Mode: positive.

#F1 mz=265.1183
56.9652 12
69.0702 13 C5H9+
70.0654 30 C4H8N+
72.0810 20 C4H10N+
84.0444 22 C4H6NO+
84.0808 14 C5H10N+
84.9597 25
86.0965 24 C5H12N+
91.0542 15 C7H7+
114.1025 16
120.0808 87 C8H10N+
122.0711 24
129.0656 12 C5H9N2O2+
130.0499 100 C5H8NO3+
135.0034 12
136.0757 23 C8H10NO+
147.0767 10 C5H11N2O3+
183.0776 23
188.0239 12
189.0432 12
191.9960 27
206.1172 23 C12H16NO2+ loss of CHNO2
224.0007 9
226.0271 13
235.0324 17
240.0253 15
249.0300 32
263.0274 19
Which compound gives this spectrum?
[M+H]+ of C13H16N2O4; best candidate, uncertain: Phenylacetylglutamine, NC(=O)CCC(NC(=O)Cc1ccccc1)C(=O)O. Class: Carboxylic acids and derivatives. Elutes at 1.5 min.
Possible structures for C13H16N2O4 [M+H]+ (probability): Phenylacetylglutamine, NC(=O)CCC(NC(=O)Cc1ccccc1)C(=O)O: 58% | other: 42%

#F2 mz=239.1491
69.0701 2
70.0654 3
72.0811 3
84.0808 3
84.9597 8
86.0965 4
87.0441 5 C4H7O2+
88.9527 4
89.0597 100 C4H9O2+
90.0630 2
95.0492 2
107.0700 2
120.0809 5
133.0859 35
134.0965 20
151.0967 3
161.1075 8
162.0915 3
177.1131 3
179.1177 3
195.1232 5 C8H19O5+ loss of C2H4O
199.0276 3
204.1133 4
216.9497 2
217.0386 7
221.1407 8
234.9611 3
239.1497 19 C10H23O6+ (precursor)
Which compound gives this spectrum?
Likely pentaethylene glycol, OCCOCCOCCOCCOCCO or a close isomer (C10H22O6, [M+H]+). Elutes at 1.5 min.
Possible structures for C10H22O6 [M+H]+ (probability): pentaethylene glycol, OCCOCCOCCOCCOCCO: 43% | 4-[2-[2-(2-hydroxyethoxy)ethoxy]ethoxy]butane-1,3-diol, OCCOCCOCCOCC(O)CCO: 6% | 2-[2-[1-[2-(2-hydroxyethoxy)ethoxy]ethoxy]ethoxy]ethanol, CC(OCCOCCO)OCCOCCO: 3% | other: 48%

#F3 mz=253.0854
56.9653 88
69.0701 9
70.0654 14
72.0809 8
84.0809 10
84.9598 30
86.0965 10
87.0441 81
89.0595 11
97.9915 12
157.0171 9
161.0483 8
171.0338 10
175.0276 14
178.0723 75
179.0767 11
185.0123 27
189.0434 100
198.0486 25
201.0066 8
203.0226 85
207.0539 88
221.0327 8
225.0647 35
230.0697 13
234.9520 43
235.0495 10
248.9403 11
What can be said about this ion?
Likely calcium adduct ion: CaC10H17N2O3+. Elutes at 1.5 min.

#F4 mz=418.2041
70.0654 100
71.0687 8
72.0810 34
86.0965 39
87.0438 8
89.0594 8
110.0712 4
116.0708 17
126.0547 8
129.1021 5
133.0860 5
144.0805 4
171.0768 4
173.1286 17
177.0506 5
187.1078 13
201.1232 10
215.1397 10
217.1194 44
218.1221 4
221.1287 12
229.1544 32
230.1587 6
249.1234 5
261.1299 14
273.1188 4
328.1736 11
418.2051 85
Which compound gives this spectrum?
By mass alone: 173.1286 C8H17N2O2+, 126.0547 C6H8NO2+, 116.0708 C5H10NO2+, 89.0594 C4H9O2+, 87.0438 C4H7O2+, 86.0965 C5H12N+, 72.0810 C4H10N+, 70.0654 C4H8N+. Often a marker: 86.0965 (leucine or isoleucine immonium), 70.0654 (proline immonium); isomers are possible. No confident formula. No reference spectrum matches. Elutes at 1.5 min.

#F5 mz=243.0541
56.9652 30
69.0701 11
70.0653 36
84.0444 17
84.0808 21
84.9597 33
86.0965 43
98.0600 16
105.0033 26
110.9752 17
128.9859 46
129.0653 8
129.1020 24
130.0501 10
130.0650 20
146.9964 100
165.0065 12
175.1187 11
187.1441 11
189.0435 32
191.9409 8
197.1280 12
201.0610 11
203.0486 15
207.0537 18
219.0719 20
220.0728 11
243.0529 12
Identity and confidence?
Mass differences fit C6H6 to 165.0065. By mass alone: 130.0650 C9H8N+, 130.0501 C5H8NO3+, 129.0653 C5H9N2O2+, 98.0600 C5H8NO+, 84.0808 C5H10N+, 84.0444 C4H6NO+, 70.0653 C4H8N+, 69.0701 C5H9+. Often a marker: 130.0650 (indole methylene), 84.0808 (lysine or pipecolate immonium), 84.0444 (glutamate or glutamine fragment); isomers are possible. No confident formula. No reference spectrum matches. Elutes at 1.6 min.

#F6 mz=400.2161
57.0704 11 C4H9+
70.0654 100
71.0859 5 C5H11+
72.0811 4
73.0286 28 C3H5O2+
86.0966 22
89.0596 32 C4H9O2+
101.0600 5 C5H9O2+
103.0389 12 C4H7O3+
111.0441 4
116.0707 9
126.0551 4
129.0548 4 C6H9O3+
133.0862 17
143.1180 5
144.0803 4
147.0654 6 C6H11O4+
173.0926 4
177.0501 13
183.1495 4
187.1078 33
187.1442 5
200.1281 4 C10H18NO3+
217.1183 23
229.1550 37
231.0972 31
286.9327 5
400.2155 4 C16H34NO10+ (precursor)
Identity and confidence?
Tentative composition C16H34NO10+. A better scan would help confirm this. Elutes at 1.6 min.

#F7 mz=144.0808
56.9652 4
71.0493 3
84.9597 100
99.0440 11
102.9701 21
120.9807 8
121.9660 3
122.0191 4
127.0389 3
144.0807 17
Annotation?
Tentative composition C10H10N+. Some main peaks are unassigned, so the spectrum may be mixed. Elutes at 1.6 min.

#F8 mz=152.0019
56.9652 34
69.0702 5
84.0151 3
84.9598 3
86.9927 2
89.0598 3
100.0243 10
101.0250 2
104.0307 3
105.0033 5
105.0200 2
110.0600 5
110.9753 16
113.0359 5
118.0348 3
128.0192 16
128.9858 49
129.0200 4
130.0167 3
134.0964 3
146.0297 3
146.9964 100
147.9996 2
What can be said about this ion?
Reads as metal adduct ion. Elutes at 1.6 min.

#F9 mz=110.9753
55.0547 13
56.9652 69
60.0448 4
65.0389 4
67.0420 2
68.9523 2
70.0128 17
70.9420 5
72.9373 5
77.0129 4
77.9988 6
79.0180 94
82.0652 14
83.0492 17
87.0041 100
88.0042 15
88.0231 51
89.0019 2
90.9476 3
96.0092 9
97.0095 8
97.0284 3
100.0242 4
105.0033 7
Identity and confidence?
No confident formula. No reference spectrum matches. Elutes at 1.6 min.

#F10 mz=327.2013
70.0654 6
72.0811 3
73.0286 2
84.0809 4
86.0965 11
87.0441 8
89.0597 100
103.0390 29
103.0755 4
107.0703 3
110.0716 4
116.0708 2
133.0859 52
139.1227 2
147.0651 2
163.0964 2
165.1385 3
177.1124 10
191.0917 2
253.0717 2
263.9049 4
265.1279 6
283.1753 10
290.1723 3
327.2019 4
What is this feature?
By mass alone: 103.0390 C4H7O3+, 89.0597 C4H9O2+, 87.0441 C4H7O2+, 86.0965 C5H12N+, 70.0654 C4H8N+. Often a marker: 89.0597 (polyethylene glycol unit); isomers are possible. No confident formula. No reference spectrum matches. Elutes at 1.6 min.

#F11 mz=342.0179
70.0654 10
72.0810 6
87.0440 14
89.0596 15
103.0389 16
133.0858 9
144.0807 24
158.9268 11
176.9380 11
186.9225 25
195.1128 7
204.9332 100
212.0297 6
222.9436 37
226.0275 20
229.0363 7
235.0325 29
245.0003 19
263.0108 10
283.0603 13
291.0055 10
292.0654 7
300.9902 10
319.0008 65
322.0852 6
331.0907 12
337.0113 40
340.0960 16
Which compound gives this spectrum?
By mass alone: 103.0389 C4H7O3+, 89.0596 C4H9O2+, 87.0440 C4H7O2+, 72.0810 C4H10N+, 70.0654 C4H8N+. No confident formula. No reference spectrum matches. Elutes at 1.6 min.

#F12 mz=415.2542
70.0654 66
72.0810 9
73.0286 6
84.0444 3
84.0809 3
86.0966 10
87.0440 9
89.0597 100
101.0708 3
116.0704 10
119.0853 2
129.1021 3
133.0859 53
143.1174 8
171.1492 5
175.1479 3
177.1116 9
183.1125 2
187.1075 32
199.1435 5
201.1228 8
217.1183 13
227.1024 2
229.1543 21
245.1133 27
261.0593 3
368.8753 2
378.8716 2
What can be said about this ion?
By mass alone: 171.1492 C9H19N2O+, 116.0704 C5H10NO2+, 89.0597 C4H9O2+, 87.0440 C4H7O2+, 86.0966 C5H12N+, 73.0286 C3H5O2+, 72.0810 C4H10N+, 70.0654 C4H8N+. Often a marker: 89.0597 (polyethylene glycol unit), 70.0654 (proline immonium); isomers are possible. Ranked ion formulas (unconfirmed): C19H35N4O6+ (score 0.20, explains 98%). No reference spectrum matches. Elutes at 1.6 min.

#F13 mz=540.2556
70.0654 26 C4H8N+
72.0807 9 C4H10N+
87.9701 7
116.0706 58 C5H10NO2+
120.0804 9 C8H10N+
127.0866 11 C6H11N2O+
150.0914 34 C9H12NO+
177.0495 13
182.9313 7
198.1123 10 C10H16NO3+
214.0865 11 C13H12NO2+
216.1229 62 C10H18NO4+
280.1167 13
312.9861 11
313.1539 100 C18H21N2O3+
315.0349 9 C12H11O10+
341.1513 67
343.1657 11 C19H23N2O4+
349.1997 8
361.1752 49 C19H25N2O5+
371.1591 11
389.1752 9
399.0600 15
427.0526 9
456.2103 30 C21H32N2O9+•
478.8092 7
486.2252 10 C25H32N3O7+ loss of 3 H2O
513.1330 9
Which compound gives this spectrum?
Ion C25H38N3O10+, likely [M+H]+ of C25H37N3O10; structure open. Class: Carboxylic acids and derivatives. Elutes at 1.6 min.
Possible structures for C25H37N3O10 [M+H]+ (probability): CC(C)C(NCC(=O)C(O)C(O)C(O)CO)C(=O)NC(Cc1ccc(O)cc1)C(=O)N1CCCC1C(=O)O (in silico): 11% | CC(C)C(NC(=O)C(Cc1ccc(O)cc1)NCC(=O)C(O)C(O)C(O)CO)C(=O)N1CCCC1C(=O)O (in silico): 6% | other: 83%

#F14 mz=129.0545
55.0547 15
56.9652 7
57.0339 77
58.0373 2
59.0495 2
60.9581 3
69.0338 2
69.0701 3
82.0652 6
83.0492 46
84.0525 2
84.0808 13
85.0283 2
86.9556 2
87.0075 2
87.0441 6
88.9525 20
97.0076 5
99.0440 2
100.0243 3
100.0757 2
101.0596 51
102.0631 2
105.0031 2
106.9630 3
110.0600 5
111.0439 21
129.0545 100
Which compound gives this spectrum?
Mass differences fit H2O to 111.0439, CO to 101.0596, CH2O2 to 83.0492, C2H2O3 to 55.0547. By mass alone: 111.0439 C6H7O2+, 101.0596 C5H9O2+, 87.0441 C4H7O2+, 83.0492 C5H7O+, 57.0339 C3H5O+, 55.0547 C4H7+. No confident formula. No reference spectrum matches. Elutes at 1.6 min.

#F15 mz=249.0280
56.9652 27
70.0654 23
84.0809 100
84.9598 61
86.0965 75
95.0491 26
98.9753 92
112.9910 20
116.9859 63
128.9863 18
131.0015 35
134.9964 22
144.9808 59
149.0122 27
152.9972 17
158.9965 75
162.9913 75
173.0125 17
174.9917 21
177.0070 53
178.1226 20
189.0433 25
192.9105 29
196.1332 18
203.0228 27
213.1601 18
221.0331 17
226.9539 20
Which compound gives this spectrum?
Likely calcium adduct ion: CaC7H13O7+. Elutes at 1.6 min.

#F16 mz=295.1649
56.9652 4
69.0701 4 C5H9+
70.0653 10 C4H8N+
72.0810 6 C4H10N+
84.0808 8 C5H10N+
84.9598 5
86.0965 18 C5H12N+
91.0544 3
114.1026 7
119.0492 4 C8H7O+
120.0806 3
121.0647 2
129.1023 4
132.1020 2
134.0965 5 C9H12N+
136.0757 75 C8H10NO+
150.0775 100
174.9848 3
189.0434 4
199.0651 3
203.0220 5
207.0535 6
253.0324 8
254.0336 3
254.9099 6
272.9202 4
295.1628 11 C15H23N2O4+ (precursor)
What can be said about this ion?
Ion C15H23N2O4+, likely [M+H]+ of C15H22N2O4; structure open. Elutes at 1.6 min.

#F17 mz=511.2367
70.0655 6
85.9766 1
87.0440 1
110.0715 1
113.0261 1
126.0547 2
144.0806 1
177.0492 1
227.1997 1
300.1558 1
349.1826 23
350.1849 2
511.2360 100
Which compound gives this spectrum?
Mass differences fit C6H10O5 to 349.1826. By mass alone: 126.0547 C6H8NO2+, 87.0440 C4H7O2+, 70.0655 C4H8N+. Often a marker: 70.0655 (proline immonium); isomers are possible. No confident formula. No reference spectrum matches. Elutes at 1.6 min.

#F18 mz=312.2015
69.0702 22 C5H9+
70.0654 43
72.0811 23
73.0285 39 C3H5O2+
74.0602 21
84.0808 19
84.9596 24
86.0964 25
87.0441 18 C4H7O2+
89.0597 75 C4H9O2+
120.0807 20
133.0857 23
148.1119 100
149.1163 10
155.1069 37 C9H15O2+
172.0967 21
177.0499 98
189.0430 16
207.0539 10
216.0118 11
239.1485 28 C10H23O6+ loss of C3H7NO
248.9004 30
251.1251 17
253.0312 59
266.0985 21
266.9109 21
271.0409 34
288.9269 61
Identity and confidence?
Tentative composition C13H30NO7+. A better scan would help confirm this. Elutes at 1.6 min.

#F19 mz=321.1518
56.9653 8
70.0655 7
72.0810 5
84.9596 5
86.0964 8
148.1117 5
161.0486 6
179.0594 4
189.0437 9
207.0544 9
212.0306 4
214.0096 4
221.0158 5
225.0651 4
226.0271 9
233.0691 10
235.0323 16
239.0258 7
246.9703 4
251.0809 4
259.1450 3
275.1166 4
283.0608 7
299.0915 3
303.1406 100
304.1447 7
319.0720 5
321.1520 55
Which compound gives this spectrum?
Mass differences fit H2O to 303.1406. By mass alone: 86.0964 C5H12N+, 70.0655 C4H8N+. No confident formula. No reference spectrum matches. Elutes at 1.6 min.

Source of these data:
Organism: Homo sapiens
Mass spectrometer: Q Exactive
Study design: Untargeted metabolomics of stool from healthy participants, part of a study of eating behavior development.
Sample metadata: clinical group: healthy; extract: ethanol-water (9:1); material: stool; method: C18 RP-UHPLC, Q Exactive, positive mode
Data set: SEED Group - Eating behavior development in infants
Keywords: Metabolomics
